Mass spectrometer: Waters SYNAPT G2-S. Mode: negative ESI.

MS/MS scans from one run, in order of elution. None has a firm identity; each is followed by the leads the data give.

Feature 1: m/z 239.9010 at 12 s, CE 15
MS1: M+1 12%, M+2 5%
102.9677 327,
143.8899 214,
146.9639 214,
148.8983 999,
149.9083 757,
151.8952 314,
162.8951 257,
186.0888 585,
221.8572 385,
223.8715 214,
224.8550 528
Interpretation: Reads as inorganic or metal-containing ion. This scan alone may not settle the call.

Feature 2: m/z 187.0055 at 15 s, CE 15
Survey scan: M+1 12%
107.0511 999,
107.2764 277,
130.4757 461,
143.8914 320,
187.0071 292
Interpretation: Ion formula C7H7O4S-; adduct and structure open. This scan alone may not settle the call.

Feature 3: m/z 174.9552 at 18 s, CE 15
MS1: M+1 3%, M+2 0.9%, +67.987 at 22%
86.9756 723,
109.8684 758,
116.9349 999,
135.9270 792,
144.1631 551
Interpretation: Reads as inorganic or metal-containing ion. This scan alone may not settle the call.

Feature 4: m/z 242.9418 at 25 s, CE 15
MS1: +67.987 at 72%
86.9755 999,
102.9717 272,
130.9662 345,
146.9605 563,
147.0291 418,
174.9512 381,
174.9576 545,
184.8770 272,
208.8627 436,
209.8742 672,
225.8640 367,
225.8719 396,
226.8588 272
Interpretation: Reads as inorganic or metal-containing ion. This scan alone may not settle the call.

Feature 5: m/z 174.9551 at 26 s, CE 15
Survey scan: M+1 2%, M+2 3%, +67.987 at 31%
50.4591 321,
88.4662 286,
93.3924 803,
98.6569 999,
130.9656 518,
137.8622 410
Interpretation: Reads as inorganic or metal-containing ion. This scan alone may not settle the call.

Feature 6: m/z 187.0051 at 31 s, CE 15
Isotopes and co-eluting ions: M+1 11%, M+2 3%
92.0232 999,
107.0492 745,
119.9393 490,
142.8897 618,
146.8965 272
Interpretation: Ion formula C7H7O4S-; adduct and structure open. This scan alone may not settle the call. Much of the strong signal is not assigned to this ion.

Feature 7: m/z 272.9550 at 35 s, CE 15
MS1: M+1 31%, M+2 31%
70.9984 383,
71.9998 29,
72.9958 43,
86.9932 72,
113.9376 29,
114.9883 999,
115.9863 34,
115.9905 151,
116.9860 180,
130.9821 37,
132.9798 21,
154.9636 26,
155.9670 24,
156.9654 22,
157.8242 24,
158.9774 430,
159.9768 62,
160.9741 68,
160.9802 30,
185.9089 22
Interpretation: Reads as inorganic or metal-containing ion.

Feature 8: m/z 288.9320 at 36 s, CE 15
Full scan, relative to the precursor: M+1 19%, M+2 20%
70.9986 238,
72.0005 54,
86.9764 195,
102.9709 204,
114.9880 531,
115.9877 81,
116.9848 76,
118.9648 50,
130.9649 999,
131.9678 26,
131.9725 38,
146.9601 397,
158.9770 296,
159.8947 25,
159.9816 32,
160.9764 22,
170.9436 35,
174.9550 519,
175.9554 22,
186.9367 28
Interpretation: Reads as inorganic or metal-containing ion.

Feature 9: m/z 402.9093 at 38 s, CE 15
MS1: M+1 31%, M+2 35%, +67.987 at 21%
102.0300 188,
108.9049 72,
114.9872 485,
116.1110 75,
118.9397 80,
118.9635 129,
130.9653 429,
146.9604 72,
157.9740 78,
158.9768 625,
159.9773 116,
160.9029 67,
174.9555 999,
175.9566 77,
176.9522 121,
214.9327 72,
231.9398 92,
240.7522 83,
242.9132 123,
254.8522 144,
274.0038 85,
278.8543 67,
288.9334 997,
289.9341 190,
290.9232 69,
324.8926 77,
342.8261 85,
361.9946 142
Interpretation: Reads as inorganic or metal-containing ion.

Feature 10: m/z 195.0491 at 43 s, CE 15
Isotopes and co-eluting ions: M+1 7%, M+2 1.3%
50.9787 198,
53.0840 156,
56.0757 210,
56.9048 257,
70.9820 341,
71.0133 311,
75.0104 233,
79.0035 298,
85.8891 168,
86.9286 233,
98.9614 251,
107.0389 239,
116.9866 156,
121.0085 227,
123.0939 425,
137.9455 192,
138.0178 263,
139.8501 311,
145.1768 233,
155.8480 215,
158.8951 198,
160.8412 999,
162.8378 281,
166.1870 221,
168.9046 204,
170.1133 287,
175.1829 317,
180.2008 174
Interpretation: Tentative composition C6H11O7-. This scan alone may not settle the call. Much of the strong signal is not assigned to this ion.

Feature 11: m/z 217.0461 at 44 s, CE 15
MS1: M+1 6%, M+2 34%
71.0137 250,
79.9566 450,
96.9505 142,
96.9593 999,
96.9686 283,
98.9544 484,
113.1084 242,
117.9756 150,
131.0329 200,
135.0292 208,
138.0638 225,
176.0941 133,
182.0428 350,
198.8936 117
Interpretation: Reads as inorganic or metal-containing ion. This scan alone may not settle the call.

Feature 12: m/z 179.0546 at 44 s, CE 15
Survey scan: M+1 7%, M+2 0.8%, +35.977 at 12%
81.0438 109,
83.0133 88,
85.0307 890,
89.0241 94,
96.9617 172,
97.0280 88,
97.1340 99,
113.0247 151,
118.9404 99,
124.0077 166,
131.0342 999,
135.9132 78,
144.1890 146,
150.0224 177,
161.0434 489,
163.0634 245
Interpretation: C6H11O6-; most likely C6H12O6 as [M-H]-. No structure assigned. This scan alone may not settle the call.
Fragment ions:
- 83.0133 C4H3O2-
- 85.0307 C4H5O2-
- 89.0241 C3H5O3-
- 113.0247 C5H5O3-
- 131.0342 C5H7O4-
Possible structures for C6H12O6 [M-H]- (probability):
- 3,4,5,6,6-pentahydroxyhexanal, O=CCC(O)C(O)C(O)C(O)O: 0.16
- none of these: 0.84

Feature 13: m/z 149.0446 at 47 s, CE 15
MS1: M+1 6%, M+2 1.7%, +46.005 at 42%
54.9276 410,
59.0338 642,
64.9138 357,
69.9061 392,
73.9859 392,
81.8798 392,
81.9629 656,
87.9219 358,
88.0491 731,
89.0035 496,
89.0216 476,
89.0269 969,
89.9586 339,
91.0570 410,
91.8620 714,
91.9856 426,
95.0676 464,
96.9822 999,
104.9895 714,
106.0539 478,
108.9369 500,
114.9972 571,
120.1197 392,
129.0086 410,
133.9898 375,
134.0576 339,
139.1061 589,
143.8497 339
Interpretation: Ion formula C5H9O5-; adduct and structure open. This scan alone may not settle the call. Much of the strong signal is not assigned to this ion.

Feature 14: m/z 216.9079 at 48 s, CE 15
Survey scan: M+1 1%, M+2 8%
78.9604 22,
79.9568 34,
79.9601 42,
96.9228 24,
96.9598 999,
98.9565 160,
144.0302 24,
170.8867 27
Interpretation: Reads as inorganic or metal-containing ion.

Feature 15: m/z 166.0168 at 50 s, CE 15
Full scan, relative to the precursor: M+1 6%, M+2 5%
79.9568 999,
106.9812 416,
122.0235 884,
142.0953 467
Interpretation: Likely N-Acetyltaurine, CC(=O)NCCS(=O)(=O)O (C4H9NO4S, [M-H]-). Class: Organic sulfonic acids and derivatives. This scan alone may not settle the call.
Fragment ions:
- 106.9812 C2H3O3S-
Possible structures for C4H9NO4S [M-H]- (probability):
- N-Acetyltaurine, CC(=O)NCCS(=O)(=O)O: 0.72
- none of these: 0.28

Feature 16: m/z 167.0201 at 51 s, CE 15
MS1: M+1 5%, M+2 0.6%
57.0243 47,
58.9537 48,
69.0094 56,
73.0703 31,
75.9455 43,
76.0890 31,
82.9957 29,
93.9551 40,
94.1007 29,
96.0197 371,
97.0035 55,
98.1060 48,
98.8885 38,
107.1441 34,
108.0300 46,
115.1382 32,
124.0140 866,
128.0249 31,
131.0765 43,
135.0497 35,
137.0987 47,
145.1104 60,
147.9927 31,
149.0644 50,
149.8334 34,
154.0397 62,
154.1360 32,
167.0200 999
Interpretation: Tentatively Uric acid, O=c1[nH]c(=O)c2[nH]c(O)nc2[nH]1 (C5H4N4O3, [M-H]-). Class: Imidazopyrimidines.
Fragment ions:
- 69.0094 C2HN2O-
- 96.0197 C3H2N3O-
- 97.0035 C3HN2O2-
- 124.0140 C4H2N3O2-
- 167.0200 C5H3N4O3- precursor
Possible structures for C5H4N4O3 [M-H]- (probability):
- Uric acid, O=c1[nH]c(=O)c2[nH]c(O)nc2[nH]1: 0.61
- 2,4-dihydro-1H-pyrazolo[4,3-d]pyrimidine-3,5,7-trione, O=c1[nH]c(=O)c2[nH][nH]c(=O)c2[nH]1: 0.08
- none of these: 0.31

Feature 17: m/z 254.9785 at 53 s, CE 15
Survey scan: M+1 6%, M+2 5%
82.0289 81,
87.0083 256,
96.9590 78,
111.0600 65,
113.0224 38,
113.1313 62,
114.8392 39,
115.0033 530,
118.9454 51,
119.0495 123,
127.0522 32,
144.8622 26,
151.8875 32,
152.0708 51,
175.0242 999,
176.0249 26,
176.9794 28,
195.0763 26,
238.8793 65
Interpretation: No confident match or formula.

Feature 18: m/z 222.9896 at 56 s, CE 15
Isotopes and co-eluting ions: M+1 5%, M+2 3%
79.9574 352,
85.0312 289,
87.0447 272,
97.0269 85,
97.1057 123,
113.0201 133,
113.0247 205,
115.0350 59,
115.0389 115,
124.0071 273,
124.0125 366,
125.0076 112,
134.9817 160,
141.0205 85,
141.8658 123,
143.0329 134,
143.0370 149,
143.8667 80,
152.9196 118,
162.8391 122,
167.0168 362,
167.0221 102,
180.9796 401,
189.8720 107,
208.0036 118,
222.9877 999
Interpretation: Mass differences fit C2H2O to 180.9796, SO3 to 143.0329.

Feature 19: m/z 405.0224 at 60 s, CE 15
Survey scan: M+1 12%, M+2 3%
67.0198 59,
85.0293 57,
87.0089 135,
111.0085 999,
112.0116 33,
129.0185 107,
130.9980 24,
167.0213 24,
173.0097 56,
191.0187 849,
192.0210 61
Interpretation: Ranked ion formulas (unconfirmed): C17H13N2O6S2- (score 0.18, explains 96%).
